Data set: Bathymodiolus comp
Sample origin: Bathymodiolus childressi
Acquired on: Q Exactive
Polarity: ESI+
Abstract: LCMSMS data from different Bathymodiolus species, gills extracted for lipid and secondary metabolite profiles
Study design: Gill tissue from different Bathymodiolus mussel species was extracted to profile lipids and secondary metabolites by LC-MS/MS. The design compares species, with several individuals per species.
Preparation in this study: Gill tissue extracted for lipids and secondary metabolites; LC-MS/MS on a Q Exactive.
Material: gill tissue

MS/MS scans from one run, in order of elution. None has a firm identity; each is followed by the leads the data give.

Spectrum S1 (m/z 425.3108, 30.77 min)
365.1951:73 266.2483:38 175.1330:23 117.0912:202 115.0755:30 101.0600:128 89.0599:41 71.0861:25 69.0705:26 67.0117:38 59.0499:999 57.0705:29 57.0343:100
Likely PPG (7), CC(O)COC(C)COC(C)COC(C)COC(C)COC(C)COC(C)CO (C21H44O8, [M+H]+). Class: Organooxygen compounds.
Structure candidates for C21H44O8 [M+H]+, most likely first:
  71% PPG (7), CC(O)COC(C)COC(C)COC(C)COC(C)COC(C)COC(C)CO
  29% something else
Peak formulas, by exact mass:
  57.0343: C3H5O+
  59.0499: C3H7O+
  89.0599: C4H9O2+ (piece *COC(C)CO)
  101.0600: C5H9O2+
  117.0912: C6H13O2+

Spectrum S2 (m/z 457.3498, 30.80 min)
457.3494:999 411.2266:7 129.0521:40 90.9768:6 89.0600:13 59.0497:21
Small ions: 89.0600 C4H9O2+, 59.0497 C3H7O+. Commonly read as 89.0600 (polyethylene glycol unit), though other structures fit. No confident formula. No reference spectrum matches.

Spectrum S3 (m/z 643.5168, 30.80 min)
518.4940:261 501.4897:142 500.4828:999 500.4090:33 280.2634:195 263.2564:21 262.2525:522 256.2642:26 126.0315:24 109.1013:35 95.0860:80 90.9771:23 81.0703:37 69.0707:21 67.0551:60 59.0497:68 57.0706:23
Tentatively CCCCCCCCCC=CCCC=CC(O)C(COP(=O)(O)CCN)NC(=O)CCCCCCCCCCCCCCC or a related isomer (C36H71N2O5P, [M+H]+). Class: Sphingolipids.
Structure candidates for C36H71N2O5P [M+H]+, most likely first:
  38% CCCCCCCCCC=CCCC=CC(O)C(COP(=O)(O)CCN)NC(=O)CCCCCCCCCCCCCCC
  62% something else
Peak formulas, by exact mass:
  59.0497: C3H7O+
  67.0551: C5H7+
  95.0860: C7H11+
  280.2634: C18H34NO+
  500.4828: C34H62NO+
  518.4940: C34H64NO2+
